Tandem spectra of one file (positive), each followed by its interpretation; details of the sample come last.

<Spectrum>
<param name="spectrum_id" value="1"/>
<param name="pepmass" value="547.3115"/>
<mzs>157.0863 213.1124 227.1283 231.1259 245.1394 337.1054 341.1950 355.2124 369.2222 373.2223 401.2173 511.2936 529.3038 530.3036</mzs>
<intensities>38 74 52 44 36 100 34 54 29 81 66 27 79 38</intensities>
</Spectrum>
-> Low-mass fragments fit 157.0863 C8H13O3+. Retention 4.9 min.

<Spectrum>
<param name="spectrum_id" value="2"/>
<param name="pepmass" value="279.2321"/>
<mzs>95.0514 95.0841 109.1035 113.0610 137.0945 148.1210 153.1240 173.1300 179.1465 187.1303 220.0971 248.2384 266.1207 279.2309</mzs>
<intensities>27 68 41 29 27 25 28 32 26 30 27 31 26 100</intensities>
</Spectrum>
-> Ion formula C18H31O2+; adduct and structure open. This scan alone may not settle the call. Much of the strong signal is not assigned to this ion. Retention 4.9 min.

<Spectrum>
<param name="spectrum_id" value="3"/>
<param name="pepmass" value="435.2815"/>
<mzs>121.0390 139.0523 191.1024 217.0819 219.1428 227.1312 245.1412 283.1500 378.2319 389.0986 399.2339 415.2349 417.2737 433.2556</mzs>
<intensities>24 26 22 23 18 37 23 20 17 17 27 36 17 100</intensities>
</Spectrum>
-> Unknown. Retention 5.0 min.

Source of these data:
Organism: Homo sapiens
MS platform: maXis
Preparation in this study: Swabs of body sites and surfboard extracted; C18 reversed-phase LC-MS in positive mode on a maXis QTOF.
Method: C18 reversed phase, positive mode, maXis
Material: skin swab: Hand
Study: Surferbiome Ireland
Accession: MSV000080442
